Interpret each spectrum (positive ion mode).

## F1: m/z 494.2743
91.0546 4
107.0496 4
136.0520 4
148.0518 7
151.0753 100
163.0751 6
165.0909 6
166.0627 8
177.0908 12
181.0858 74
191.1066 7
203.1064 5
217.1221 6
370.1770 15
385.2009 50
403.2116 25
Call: Neutral losses: C3H9NO2 to 403.2116. Candidate ion formulas, none certain: C26H40NO8+ (89% of fragment height). Under C26H40NO8+: fragments: 403.2116 C23H31O6+, 385.2009 C23H29O5+, 217.1221 C14H17O2+, 203.1064 C13H15O2+, 191.1066 C12H15O2+, 181.0858 C10H13O3+, 177.0908 C11H13O2+, 165.0909 C10H13O2+, 163.0751 C10H11O2+, 151.0753 C9H11O2+, 107.0496 C7H7O+, 91.0546 C7H7+. Energy setting: 27.5.

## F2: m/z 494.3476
57.0707 7 C4H9+
70.0658 19 C4H8N+
71.0862 3 C5H11+
88.0762 23 C4H10NO+
102.0918 17 C5H12NO+
149.0233 56 C8H5O3+
193.0494 54 C10H9O4+
237.0755 66 C12H13O5+
284.2944 50 C18H38NO+
494.3471 100 C28H48NO6+ precursor
Call: Best ion formula, uncertain: C28H48NO6+. Energy setting: 27.5.

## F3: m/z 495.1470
69.0342 1 C4H5O+
71.0495 1 C4H7O+
81.0342 1 C5H5O+
85.0289 1 C4H5O2+
91.0552 1 C7H7+
105.0186 1 C3H5O4+
111.0443 1 C6H7O2+
119.0862 1 C9H11+
127.0388 1 C6H7O3+
133.1011 1 C10H13+
139.0388 1 C7H7O3+
193.1574 1 C11H22NaO+
223.0749 2 C15H11O2+
229.1209 3 C13H18NaO2+
247.1323 1 C15H19O3+
251.0699 2 C16H11O3+
270.1340 1
289.0534 2 C9H14NaO9+
297.0685 1
451.1932 1
465.1344 3
477.1375 5 C21H26NaO11+
495.1454 100 C21H28NaO12+ precursor
Call: Best ion formula, uncertain: C21H28NaO12+. Energy setting: 27.5.

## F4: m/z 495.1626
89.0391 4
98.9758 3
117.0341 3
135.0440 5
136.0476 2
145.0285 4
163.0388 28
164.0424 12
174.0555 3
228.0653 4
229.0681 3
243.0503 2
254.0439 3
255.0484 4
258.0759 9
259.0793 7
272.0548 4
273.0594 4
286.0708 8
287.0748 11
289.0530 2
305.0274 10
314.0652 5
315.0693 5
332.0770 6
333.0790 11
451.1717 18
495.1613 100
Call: Reads as calcium adduct ion (CaC18H33NO12+). Energy setting: 27.5.

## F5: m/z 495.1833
69.0343 2 C4H5O+
85.0289 1 C4H5O2+
97.0291 1 C5H5O2+
121.0284 5 C7H5O2+
122.0320 2
123.0443 2 C7H7O2+
127.0393 1 C6H7O3+
135.0441 1 C8H7O2+
139.0390 1 C7H7O3+
163.0394 2 C9H7O3+
177.0552 1 C10H9O3+
181.0502 1 C9H9O4+
212.1732 1
223.0754 2 C15H11O2+
251.0705 3 C16H11O3+
261.0728 5 C12H14NaO5+
269.0804 1 C16H13O4+
275.1107 3 C10H20NaO7+
292.0732 1
303.0659 2
315.1208 3 C16H20NaO5+
321.0760 1
333.1308 3 C16H22NaO6+
357.0978 2 C19H17O7+
367.0820 2
385.0898 3
423.1256 2 C18H24NaO10+
495.1834 100 C22H32NaO11+ precursor
Call: Best ion formula, uncertain: C22H32NaO11+. Energy setting: 27.5.

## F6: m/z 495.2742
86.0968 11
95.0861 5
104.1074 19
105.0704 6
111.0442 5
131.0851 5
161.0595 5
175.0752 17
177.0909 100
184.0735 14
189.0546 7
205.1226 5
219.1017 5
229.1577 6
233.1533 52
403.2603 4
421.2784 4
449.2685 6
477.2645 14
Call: Neutral losses: H2O to 477.2645. By mass alone: 105.0704 C8H9+, 104.1074 C5H14NO+, 86.0968 C5H12N+. Commonly read as 104.1074 (choline), though other structures fit. Energy setting: 27.5.

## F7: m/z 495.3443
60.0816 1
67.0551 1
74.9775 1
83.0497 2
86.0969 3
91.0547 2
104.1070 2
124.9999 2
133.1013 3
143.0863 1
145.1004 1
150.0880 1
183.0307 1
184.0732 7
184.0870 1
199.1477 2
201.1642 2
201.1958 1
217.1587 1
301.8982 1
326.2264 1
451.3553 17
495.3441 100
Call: Neutral losses: CO2 to 451.3553. By mass alone: 133.1013 C10H13+, 104.1070 C5H14NO+, 91.0547 C7H7+, 86.0969 C5H12N+, 83.0497 C5H7O+. Energy setting: 27.5.

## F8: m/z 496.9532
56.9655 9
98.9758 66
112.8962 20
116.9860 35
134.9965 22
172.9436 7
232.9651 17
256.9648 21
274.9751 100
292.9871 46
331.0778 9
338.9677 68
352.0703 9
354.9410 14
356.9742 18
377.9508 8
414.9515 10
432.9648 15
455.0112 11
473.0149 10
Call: Likely inorganic or metal-containing ion. Energy setting: 27.5.

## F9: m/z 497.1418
175.0752 12 C11H11O2+
213.1269 6 C15H17O+
231.1377 16 C15H19O2+
335.0885 100 C18H16NaO5+
336.0920 4
497.1392 23 C24H26NaO10+ precursor
Call: Likely formula C24H26O10 ([M+Na]+, ion C24H26NaO10+). Energy setting: 27.5.
Possible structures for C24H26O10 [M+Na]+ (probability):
CC(C)Oc1ccc(-c2coc3cc(OC4OC(CO)C(O)C(O)C4O)cc(O)c3c2=O)cc1: 0.17
COc1ccc(C2=CC(=O)OC2Cc2ccc(O)cc2)c(OC2OC(CO)C(O)C(O)C2O)c1: 0.07
none of these: 0.76

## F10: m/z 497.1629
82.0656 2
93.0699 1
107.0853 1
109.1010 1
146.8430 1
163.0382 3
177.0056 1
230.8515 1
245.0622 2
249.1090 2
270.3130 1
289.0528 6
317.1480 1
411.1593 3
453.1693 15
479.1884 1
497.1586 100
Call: By mass alone: 109.1010 C8H13+, 107.0853 C8H11+, 93.0699 C7H9+, 82.0656 C5H8N+. Energy setting: 27.5.

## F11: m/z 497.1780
53.9998 1
81.0707 2 C6H9+
93.0701 1 C7H9+
135.0441 4 C8H7O2+
157.8844 1
163.0388 2 C9H7O3+
274.8933 2
274.9766 3
437.1570 5 C23H26NaO7+
497.1776 100 C25H30NaO9+ precursor
Call: Best ion formula, uncertain: C25H30NaO9+. Energy setting: 27.5.

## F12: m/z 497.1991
82.0657 3
105.0704 3 C8H9+
110.0716 3
131.0856 2 C10H11+
139.9900 2
163.0388 7 C9H7O3+
203.0533 2 C6H12NaO6+
227.0528 3 C8H12NaO6+
231.1354 4 C13H20NaO2+
245.0627 9 C8H14NaO7+
249.1095 8 C12H18NaO4+
249.1465 5 C13H22NaO3+
271.0443 2 C11H11O8+
289.0527 22 C9H14NaO9+
289.0841 2
335.1967 2
393.1869 3
411.1508 6
411.2094 7
435.1985 4 C21H32NaO8+
453.1627 44
454.1739 2
479.1893 15 C22H32NaO10+
497.2001 100 C22H34NaO11+ precursor
Call: Best ion formula, uncertain: C22H34NaO11+. Energy setting: 27.5.

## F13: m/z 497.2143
107.0497 1 C7H7O+
136.0514 1
151.0753 12 C9H11O2+
165.0912 1 C10H13O2+
188.0836 1
203.1066 1 C13H15O2+
217.1228 1 C14H17O2+
340.1660 1
395.1829 1 C22H28NaO5+
437.1932 5 C24H30NaO6+
482.1905 1
497.2139 100 C26H34NaO8+ precursor
Call: Tentatively COc1ccc(CC(COC(C)=O)C(COC(C)=O)Cc2ccc(OC)c(OC)c2)cc1OC (C26H34O8, [M+Na]+). Energy setting: 27.5.
Possible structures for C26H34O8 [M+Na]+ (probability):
COc1ccc(CC(COC(C)=O)C(COC(C)=O)Cc2ccc(OC)c(OC)c2)cc1OC: 0.57
none of these: 0.43

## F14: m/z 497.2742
55.0551 13 C4H7+
79.0549 8 C6H7+
81.0705 16 C6H9+
83.0498 31 C5H7O+
91.0548 17 C7H7+
93.0703 8 C7H9+
105.0702 31 C8H9+
107.0857 12 C8H11+
117.0703 12 C9H9+
119.0855 13 C9H11+
128.0622 11 C10H8+•
129.0700 14 C10H9+
131.0854 17 C10H11+
133.1012 8 C10H13+
143.0855 45 C11H11+
145.1012 84 C11H13+
149.0961 13 C10H13O+
155.0852 16 C12H11+
157.1013 22 C12H13+
159.1164 11 C12H15+
161.0961 24 C11H13O+
171.1167 10 C13H15+
173.0960 39 C12H13O+
185.1324 29 C14H17+
195.1167 12 C15H15+
203.1430 24 C14H19O+
213.1273 41 C15H17O+
231.1379 100 C15H19O2+
Call: Best ion formula, uncertain: C26H41O9+. Energy setting: 27.5.

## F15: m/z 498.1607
55.0551 7 C4H7+
65.0392 7 C5H5+
70.0659 57
72.0816 6
81.0340 11 C5H5O+
83.0859 9 C6H11+
86.0969 22
95.0497 5 C6H7O+
97.0290 9 C5H5O2+
100.1126 36
109.0288 7 C6H5O2+
109.1013 5 C8H13+
111.0441 7 C6H7O2+
121.0286 100 C7H5O2+
127.0388 6 C6H7O3+
128.0705 5
139.0387 19 C7H7O3+
153.1272 5 C10H17O+
163.0394 6 C9H7O3+
182.1541 7 C11H20NO+
185.1648 8
209.1661 6
210.1477 6
213.1595 7
215.1390 46
265.0705 14 C13H13O6+
283.0803 9
286.1761 14
Call: Best ion formula, uncertain: C22H28NO12+. Energy setting: 27.5.

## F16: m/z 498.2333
55.0551 19 C4H7+
67.0550 19 C5H7+
79.0547 22 C6H7+
81.0705 40 C6H9+
91.0547 76 C7H7+
93.0339 19 C6H5O+
93.0704 62 C7H9+
95.0495 24 C6H7O+
95.0860 42 C7H11+
105.0702 92 C8H9+
107.0858 39 C8H11+
109.1016 17 C8H13+
119.0857 100 C9H11+
121.0649 73 C8H9O+
128.0622 20 C10H8+•
129.0700 27 C10H9+
131.0854 39 C10H11+
133.1010 48 C10H13+
142.0778 25 C11H10+•
143.0854 63 C11H11+
145.1012 38 C11H13+
147.1167 35 C11H15+
157.1010 54 C12H13+
159.1168 50 C12H15+
171.1161 16 C13H15+
189.1639 29 C14H21+
199.1481 83 C15H19+
217.1586 48 C15H21O+
Call: Best ion formula, uncertain: C24H36NO10+. Energy setting: 27.5.

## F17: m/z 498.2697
55.0550 15 C4H7+
79.0551 16 C6H7+
83.0498 49 C5H7O+
91.0546 31 C7H7+
93.0704 11 C7H9+
95.0497 75 C6H7O+
97.0652 35 C6H9O+
101.0605 21 C5H9O2+
105.0702 28 C8H9+
107.0494 11 C7H7O+
107.0860 11 C8H11+
109.0653 16 C7H9O+
119.0493 18 C8H7O+
123.0442 18 C7H7O2+
129.0699 12 C10H9+
131.0857 15 C10H11+
133.0652 27 C9H9O+
135.0805 22 C9H11O+
145.0648 18 C10H9O+
147.0804 11 C10H11O+
149.0591 11 C9H9O2+
159.0807 17 C11H11O+
161.0596 100 C10H9O2+
163.0756 11 C10H11O2+
199.1117 41 C14H15O+
205.0861 12 C12H13O3+
217.1223 11 C14H17O2+
245.1174 12 C15H17O3+
Call: Best ion formula, uncertain: C25H40NO9+. Energy setting: 27.5.

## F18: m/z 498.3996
57.0707 37 C4H9+
71.0863 25 C5H11+
73.0654 6 C4H9O+
85.1018 21 C6H13+
87.0446 4 C4H7O2+
89.0602 100 C4H9O2+
97.1016 4 C7H13+
99.1171 4 C7H15+
117.0910 4 C6H13O2+
133.0859 49 C6H13O3+
155.1792 5 C11H23+
177.1119 21 C8H17O4+
199.2052 6 C13H27O+
243.2318 8 C15H31O2+
287.2574 5
327.2006 9
481.3736 12 C25H53O8+
Call: [M+NH4]+ of C25H52O8; a weak lead is CCCCCCCCCCCOCCOCCOCCOCCOCCOCCOCCO or something close to it. Energy setting: 27.5.
Possible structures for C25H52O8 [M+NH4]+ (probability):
CCCCCCCCCCOCC(C)OCCOCCOCCOCCOCCOCCO: 0.30
CCCCCCCCCCCOCCOCCOCCOCCOCCOCCOCCO: 0.12
none of these: 0.58

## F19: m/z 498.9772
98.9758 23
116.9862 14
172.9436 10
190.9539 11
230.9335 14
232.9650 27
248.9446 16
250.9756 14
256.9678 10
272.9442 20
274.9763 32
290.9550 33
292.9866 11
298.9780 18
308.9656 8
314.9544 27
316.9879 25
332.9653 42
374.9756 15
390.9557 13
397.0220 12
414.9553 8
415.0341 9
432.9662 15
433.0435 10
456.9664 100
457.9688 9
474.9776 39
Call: Likely inorganic or metal-containing ion. Energy setting: 27.5.
